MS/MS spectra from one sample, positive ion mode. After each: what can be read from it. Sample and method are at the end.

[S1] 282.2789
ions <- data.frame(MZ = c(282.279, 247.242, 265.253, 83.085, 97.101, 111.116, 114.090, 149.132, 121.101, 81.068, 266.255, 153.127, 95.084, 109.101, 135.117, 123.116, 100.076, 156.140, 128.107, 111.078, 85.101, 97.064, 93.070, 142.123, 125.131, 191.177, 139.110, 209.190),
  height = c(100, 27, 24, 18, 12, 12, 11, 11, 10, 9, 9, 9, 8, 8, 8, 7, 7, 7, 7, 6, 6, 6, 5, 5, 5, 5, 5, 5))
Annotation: Assigned ions: 114.090 C6H12NO+, 111.116 C8H15+, 97.101 C7H13+, 83.085 C6H11+. The ion is C18H36NO+. Likely class: Fatty Acyls. tR 6.3 min.

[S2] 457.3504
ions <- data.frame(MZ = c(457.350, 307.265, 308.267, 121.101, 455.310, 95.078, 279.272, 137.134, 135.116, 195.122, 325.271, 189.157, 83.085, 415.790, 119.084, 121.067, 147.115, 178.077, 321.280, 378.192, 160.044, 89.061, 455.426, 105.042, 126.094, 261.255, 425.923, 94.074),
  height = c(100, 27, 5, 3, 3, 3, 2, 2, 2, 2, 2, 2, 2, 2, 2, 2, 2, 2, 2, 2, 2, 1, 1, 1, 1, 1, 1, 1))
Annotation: Fragments with one fitting formula: 135.116 C10H15+, 121.101 C9H13+, 83.085 C6H11+. tR 6.3 min.

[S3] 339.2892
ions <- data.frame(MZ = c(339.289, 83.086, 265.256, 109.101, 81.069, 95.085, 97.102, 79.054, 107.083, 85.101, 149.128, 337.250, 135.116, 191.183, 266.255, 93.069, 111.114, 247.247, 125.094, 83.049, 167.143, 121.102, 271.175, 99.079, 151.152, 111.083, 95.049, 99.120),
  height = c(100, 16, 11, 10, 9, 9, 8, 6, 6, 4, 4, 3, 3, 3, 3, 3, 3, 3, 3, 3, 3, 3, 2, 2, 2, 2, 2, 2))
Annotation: Peaks explained: 109.101 C8H13+, 95.085 C7H11+, 85.101 C6H13+, 83.086 C6H11+, 81.069 C6H9+, 79.054 C6H7+. The ion is C21H39O3+. tR 6.3 min.

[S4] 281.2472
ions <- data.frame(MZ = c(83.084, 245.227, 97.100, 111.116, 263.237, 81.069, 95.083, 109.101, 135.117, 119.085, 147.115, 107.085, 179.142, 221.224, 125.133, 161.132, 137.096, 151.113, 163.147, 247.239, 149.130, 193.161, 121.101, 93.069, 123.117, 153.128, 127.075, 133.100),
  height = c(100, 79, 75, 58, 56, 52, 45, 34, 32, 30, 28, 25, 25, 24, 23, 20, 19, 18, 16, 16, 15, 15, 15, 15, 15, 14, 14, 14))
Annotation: Fragment formulas: 119.085 C9H11+, 111.116 C8H15+, 109.101 C8H13+, 97.100 C7H13+, 83.084 C6H11+, 81.069 C6H9+. Likely formula C18H32O2 ([M+H]+, ion C18H33O2+). Likely class: Fatty Acyls. tR 6.3 min.

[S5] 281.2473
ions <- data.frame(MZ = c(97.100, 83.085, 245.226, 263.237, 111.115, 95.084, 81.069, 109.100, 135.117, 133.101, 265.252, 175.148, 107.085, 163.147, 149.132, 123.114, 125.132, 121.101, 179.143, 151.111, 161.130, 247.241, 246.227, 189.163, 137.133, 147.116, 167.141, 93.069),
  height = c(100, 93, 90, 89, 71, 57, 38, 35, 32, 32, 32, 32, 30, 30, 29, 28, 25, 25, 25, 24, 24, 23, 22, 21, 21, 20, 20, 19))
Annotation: Losses from the precursor: 2 H2O to 245.226. Assigned ions: 97.100 C7H13+, 83.085 C6H11+. Likely formula C18H32O2 ([M+H]+, ion C18H33O2+). Likely class: Fatty Acyls. tR 6.4 min.

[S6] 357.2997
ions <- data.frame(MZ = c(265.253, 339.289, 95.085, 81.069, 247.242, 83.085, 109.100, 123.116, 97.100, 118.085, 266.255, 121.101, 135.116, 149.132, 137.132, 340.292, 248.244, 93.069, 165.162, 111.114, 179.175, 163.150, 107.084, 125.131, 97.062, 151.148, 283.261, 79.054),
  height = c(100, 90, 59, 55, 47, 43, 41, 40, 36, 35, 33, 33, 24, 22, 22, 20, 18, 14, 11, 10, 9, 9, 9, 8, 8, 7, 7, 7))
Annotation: The ion is C21H41O4+. This ion alone may not settle the call. tR 6.4 min.

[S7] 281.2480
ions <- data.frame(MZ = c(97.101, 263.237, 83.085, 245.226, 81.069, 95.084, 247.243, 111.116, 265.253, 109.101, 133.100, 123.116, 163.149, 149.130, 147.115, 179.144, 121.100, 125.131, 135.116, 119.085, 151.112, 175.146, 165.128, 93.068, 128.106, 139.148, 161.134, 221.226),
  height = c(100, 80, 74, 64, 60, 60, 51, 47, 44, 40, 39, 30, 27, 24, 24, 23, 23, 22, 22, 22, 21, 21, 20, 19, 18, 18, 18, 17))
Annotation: Losses from the precursor: H2O to 263.237, 2 H2O to 245.226, C2H4O2 to 221.226. Main product ions: 111.116 C8H15+, 109.101 C8H13+, 97.101 C7H13+, 95.084 C7H11+, 83.085 C6H11+, 81.069 C6H9+. Likely formula C18H32O2 ([M+H]+, ion C18H33O2+). Likely class: Fatty Acyls. tR 6.4 min.

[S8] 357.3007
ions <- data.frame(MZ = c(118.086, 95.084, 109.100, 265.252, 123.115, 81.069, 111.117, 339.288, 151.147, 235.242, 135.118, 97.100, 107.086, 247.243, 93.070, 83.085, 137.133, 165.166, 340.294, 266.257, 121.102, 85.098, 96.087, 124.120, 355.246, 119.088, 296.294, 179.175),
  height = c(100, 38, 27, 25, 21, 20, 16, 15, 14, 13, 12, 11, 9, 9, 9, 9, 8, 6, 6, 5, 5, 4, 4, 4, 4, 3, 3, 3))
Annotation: Losses from the precursor: H2O to 339.288. Assigned ions: 265.252 C18H33O+, 109.100 C8H13+, 95.084 C7H11+, 81.069 C6H9+. The ion is C21H41O4+. Likely class: Glycerolipids. tR 6.4 min.

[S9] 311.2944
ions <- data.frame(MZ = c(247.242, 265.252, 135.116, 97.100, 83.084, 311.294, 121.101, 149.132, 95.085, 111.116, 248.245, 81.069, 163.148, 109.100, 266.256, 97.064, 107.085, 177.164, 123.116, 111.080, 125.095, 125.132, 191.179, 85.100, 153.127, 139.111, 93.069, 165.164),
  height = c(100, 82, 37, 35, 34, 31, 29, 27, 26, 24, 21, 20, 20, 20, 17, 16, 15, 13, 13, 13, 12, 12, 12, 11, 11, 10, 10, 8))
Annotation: Losses from the precursor: C2H6O to 265.252. The ion is C20H39O2+. Likely class: Fatty Acyls. tR 6.7 min.

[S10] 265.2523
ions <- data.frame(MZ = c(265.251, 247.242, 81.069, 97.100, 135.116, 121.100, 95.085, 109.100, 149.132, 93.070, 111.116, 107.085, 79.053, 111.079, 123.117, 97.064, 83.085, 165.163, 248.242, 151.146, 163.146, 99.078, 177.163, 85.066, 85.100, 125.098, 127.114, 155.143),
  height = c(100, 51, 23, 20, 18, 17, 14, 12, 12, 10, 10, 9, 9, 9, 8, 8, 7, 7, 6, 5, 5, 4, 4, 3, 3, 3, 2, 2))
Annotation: Fragments: 97.100 C7H13+, 81.069 C6H9+. The ion is C18H33O+. Likely class: Fatty Acyls. tR 6.7 min.

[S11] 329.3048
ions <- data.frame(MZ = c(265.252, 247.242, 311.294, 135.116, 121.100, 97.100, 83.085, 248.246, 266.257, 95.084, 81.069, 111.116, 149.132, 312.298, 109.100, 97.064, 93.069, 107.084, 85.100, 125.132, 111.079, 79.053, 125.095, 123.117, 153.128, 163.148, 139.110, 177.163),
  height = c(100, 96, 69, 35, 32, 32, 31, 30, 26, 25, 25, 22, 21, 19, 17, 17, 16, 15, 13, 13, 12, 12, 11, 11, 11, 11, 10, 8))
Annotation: Assigned ions: 135.116 C10H15+, 121.100 C9H13+, 97.100 C7H13+, 83.085 C6H11+. Likely formula C20H40O3 ([M+H]+, ion C20H41O3+). Likely class: Fatty Acyls. tR 6.7 min.
Possible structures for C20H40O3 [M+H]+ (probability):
0.09 ethyl 12-hydroxyoctadecanoate, CCCCCCC(O)CCCCCCCCCCC(=O)OCC
0.07 ethyl 10-hydroxyoctadecanoate, CCCCCCCCC(O)CCCCCCCCC(=O)OCC
0.06 ethyl 9-hydroxyoctadecanoate, CCCCCCCCCC(O)CCCCCCCC(=O)OCC
0.78 other

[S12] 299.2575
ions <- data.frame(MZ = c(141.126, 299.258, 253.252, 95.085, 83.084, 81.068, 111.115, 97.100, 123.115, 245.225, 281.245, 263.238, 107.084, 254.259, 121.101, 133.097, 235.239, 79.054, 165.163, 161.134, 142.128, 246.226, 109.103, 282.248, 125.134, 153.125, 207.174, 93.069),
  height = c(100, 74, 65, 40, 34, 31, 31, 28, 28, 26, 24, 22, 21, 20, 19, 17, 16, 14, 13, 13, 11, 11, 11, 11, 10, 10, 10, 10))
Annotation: Losses from the precursor: H2O to 281.245, 3 H2O to 245.225, CH2O2 + H2O to 235.239. Fragment formulas: 141.126 C9H17O+, 97.100 C7H13+, 95.085 C7H11+. Likely formula C18H34O3 ([M+H]+, ion C18H35O3+). tR 6.8 min.
Possible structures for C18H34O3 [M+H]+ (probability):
0.26 10-Oxooctadecanoic acid, CCCCCCCCC(=O)CCCCCCCCC(=O)O
0.05 FA 18:1+1O, CCCCCCCCC1OC1CCCCCCCC(=O)O
0.69 other

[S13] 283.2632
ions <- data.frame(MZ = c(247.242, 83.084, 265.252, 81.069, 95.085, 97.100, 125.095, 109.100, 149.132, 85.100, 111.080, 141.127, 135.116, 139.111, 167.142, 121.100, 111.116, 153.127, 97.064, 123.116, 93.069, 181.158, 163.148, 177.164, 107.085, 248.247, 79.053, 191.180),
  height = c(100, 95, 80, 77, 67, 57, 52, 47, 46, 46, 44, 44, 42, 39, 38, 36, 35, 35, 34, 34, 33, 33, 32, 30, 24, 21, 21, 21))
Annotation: Losses from the precursor: H2O to 265.252, 2 H2O to 247.242. Assigned ions: 265.252 C18H33O+, 83.084 C6H11+. The ion is C18H35O2+. tR 6.9 min.

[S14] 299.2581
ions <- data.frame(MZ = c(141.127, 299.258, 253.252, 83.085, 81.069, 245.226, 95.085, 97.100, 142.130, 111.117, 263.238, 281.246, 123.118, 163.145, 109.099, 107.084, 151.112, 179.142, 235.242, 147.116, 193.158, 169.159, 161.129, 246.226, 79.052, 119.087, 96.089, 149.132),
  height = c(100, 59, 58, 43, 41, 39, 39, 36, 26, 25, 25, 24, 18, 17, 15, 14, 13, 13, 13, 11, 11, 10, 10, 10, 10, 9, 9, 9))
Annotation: Losses from the precursor: H2O to 281.246, CH2O2 to 253.252, 3 H2O to 245.226, CH2O2 + H2O to 235.242. Likely formula C18H34O3 ([M+H]+, ion C18H35O3+). tR 6.9 min.
Possible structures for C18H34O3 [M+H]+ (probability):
0.26 10-Oxooctadecanoic acid, CCCCCCCCC(=O)CCCCCCCCC(=O)O
0.05 FA 18:1+1O, CCCCCCCCC1OC1CCCCCCCC(=O)O
0.69 other

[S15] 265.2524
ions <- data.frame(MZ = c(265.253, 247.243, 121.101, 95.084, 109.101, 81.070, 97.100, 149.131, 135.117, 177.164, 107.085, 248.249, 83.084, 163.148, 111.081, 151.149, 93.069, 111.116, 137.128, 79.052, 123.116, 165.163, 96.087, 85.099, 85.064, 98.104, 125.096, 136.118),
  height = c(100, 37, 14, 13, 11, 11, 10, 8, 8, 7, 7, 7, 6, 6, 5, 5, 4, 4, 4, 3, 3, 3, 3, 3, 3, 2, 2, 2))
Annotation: Fragments with one fitting formula: 121.101 C9H13+, 109.101 C8H13+, 95.084 C7H11+. tR 6.9 min.

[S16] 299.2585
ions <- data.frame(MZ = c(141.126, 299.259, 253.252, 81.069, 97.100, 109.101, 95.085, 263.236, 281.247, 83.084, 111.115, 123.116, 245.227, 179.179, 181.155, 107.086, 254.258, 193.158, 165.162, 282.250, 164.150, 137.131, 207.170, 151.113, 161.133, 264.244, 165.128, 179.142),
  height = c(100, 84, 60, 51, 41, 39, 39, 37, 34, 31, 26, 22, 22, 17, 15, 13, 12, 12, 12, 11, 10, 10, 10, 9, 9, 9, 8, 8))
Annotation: Losses from the precursor: H2O to 281.247, 2 H2O to 263.236, CH2O2 to 253.252, 3 H2O to 245.227. Fragments with one fitting formula: 141.126 C9H17O+, 109.101 C8H13+, 81.069 C6H9+. tR 6.9 min.

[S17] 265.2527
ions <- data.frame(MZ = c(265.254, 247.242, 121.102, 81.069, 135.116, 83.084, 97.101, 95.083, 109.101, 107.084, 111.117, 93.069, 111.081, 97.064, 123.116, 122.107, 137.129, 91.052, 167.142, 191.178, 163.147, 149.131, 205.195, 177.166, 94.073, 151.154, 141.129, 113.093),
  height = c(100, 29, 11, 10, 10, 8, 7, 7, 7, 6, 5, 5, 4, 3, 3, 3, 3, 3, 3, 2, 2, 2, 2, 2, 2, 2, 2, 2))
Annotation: Losses from the precursor: H2O to 247.242. Fragments with one fitting formula: 135.116 C10H15+, 97.101 C7H13+, 81.069 C6H9+. tR 6.9 min.

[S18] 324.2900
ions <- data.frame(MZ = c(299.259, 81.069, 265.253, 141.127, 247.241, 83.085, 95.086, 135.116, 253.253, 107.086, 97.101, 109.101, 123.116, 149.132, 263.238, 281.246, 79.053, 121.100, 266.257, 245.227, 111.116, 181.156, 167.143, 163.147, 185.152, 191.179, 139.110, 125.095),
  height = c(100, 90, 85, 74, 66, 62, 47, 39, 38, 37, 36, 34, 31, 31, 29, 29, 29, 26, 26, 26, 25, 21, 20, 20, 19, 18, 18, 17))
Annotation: Best ion formula, uncertain: C20H38NO2+. A better scan would help confirm this. tR 6.9 min.

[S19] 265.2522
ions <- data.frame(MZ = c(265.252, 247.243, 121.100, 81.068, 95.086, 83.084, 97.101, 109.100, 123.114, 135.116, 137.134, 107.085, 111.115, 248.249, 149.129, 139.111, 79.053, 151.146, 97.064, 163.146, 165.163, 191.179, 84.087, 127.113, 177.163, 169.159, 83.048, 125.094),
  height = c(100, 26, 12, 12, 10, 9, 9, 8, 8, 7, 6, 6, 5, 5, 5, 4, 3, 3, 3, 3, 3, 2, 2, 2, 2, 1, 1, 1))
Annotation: Fragment formulas: 121.100 C9H13+, 97.101 C7H13+, 95.086 C7H11+, 83.084 C6H11+. The ion is C18H33O+. Likely class: Fatty Acyls. tR 6.9 min.

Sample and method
Species: Homo sapiens
Instrument: maXis
Preparation in this study: Fecal swabs extracted in 90% ethanol with sonication, dried and resuspended; reverse-phase C18 UHPLC with water/acetonitrile and 0.1% formic acid, Bruker Impact HD qTOF, data-dependent MS/MS.
Material: feces (swab extract)
Extract: 90% ethanol
Study: AMG 500 09202016
Keywords: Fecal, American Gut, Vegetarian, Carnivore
